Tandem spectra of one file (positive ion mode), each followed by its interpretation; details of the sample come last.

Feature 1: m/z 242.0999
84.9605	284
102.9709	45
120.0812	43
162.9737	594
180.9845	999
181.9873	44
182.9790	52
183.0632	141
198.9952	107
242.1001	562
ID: Composition C9H17NNaO5+; not identified further. Another ion of the same compound would help confirm this. Some main peaks are unassigned, so the spectrum may be mixed. Observed at 1.8 min.

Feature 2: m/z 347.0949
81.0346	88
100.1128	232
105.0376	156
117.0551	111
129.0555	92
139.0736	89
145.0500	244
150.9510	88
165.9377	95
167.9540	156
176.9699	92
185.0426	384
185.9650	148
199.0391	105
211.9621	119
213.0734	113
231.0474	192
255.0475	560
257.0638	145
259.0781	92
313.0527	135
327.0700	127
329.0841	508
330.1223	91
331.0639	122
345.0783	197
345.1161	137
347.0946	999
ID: Ion formula probably C12H20NaO10+. This scan alone may not settle the call. Observed at 1.8 min.
Fragment ions: 81.0346 C5H5O+; 117.0551 C5H9O3+; 129.0555 C6H9O3+; 139.0736 C6H12NaO2+; 145.0500 C6H9O4+; 185.0426 C6H10NaO5+; 213.0734 C8H14NaO5+; 231.0474 C7H12NaO7+; 255.0475 C9H12NaO7+; 257.0638 C9H14NaO7+; 329.0841 C12H18NaO9+; 331.0639 C11H16NaO10+; 347.0946 C12H20NaO10+ (precursor)

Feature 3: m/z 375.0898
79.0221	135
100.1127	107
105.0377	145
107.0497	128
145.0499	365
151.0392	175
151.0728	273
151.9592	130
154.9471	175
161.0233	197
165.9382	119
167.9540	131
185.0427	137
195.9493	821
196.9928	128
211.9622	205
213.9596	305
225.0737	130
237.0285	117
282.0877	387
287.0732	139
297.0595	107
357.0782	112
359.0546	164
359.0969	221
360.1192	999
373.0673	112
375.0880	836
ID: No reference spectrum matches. Formula: undetermined. Small ions: 107.0497 C7H7O+, 100.1127 C6H14N+. Observed at 1.8 min.

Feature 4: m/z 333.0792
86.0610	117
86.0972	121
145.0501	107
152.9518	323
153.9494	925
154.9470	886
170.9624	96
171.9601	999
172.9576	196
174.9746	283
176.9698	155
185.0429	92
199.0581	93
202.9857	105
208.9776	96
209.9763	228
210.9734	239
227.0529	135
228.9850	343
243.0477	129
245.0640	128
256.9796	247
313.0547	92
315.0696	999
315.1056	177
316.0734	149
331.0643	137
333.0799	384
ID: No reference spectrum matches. Formula: undetermined. Precursor loses H2O to 315.0696. Small ions: 145.0501 C6H9O4+, 86.0972 C5H12N+, 86.0610 C4H8NO+. Observed at 1.8 min.

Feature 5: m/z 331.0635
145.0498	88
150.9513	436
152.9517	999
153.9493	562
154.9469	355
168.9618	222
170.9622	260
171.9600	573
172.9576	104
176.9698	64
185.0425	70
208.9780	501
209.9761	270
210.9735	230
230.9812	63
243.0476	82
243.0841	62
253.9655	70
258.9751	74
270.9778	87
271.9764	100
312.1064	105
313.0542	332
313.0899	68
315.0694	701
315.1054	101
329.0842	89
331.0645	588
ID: Ion formula probably C11H16NaO10+. Another ion of the same compound would help confirm this. Observed at 1.9 min.

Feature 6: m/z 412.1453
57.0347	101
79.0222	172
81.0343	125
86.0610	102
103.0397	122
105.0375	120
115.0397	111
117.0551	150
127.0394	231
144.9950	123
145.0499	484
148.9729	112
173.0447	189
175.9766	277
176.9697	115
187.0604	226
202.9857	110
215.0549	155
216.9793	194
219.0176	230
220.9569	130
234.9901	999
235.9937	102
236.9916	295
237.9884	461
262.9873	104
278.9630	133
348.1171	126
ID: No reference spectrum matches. Formula: undetermined. Small ions: 127.0394 C6H7O3+, 117.0551 C5H9O3+, 115.0397 C5H7O3+, 103.0397 C4H7O3+, 86.0610 C4H8NO+, 81.0343 C5H5O+. Observed at 1.9 min.

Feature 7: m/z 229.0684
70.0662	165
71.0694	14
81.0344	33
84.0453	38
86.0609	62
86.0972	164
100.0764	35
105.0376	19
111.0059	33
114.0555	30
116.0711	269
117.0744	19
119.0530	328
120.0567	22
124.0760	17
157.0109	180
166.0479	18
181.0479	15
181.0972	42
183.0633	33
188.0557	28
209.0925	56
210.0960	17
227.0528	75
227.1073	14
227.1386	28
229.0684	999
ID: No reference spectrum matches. Formula: undetermined. Precursor loses CH2O2 to 183.0633. Small ions: 124.0760 C7H10NO+. Observed at 1.9 min.

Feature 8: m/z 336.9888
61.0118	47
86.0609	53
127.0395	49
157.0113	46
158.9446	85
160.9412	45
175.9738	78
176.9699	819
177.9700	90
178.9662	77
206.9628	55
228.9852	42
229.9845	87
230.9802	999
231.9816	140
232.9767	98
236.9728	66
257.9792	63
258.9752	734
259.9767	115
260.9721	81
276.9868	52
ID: Likely inorganic or metal-containing ion. Observed at 1.9 min.

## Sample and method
Organism: Fusarium fujikuroi
MS platform: Q Exactive
Study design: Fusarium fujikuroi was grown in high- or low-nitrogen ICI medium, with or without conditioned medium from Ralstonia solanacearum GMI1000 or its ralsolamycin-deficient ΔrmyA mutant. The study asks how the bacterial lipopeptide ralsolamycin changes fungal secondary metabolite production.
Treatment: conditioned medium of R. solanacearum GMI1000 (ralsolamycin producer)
Medium: high-nitrogen ICI medium (60 mM NH4NO3)
Material: culture extract
Title: Fusarium
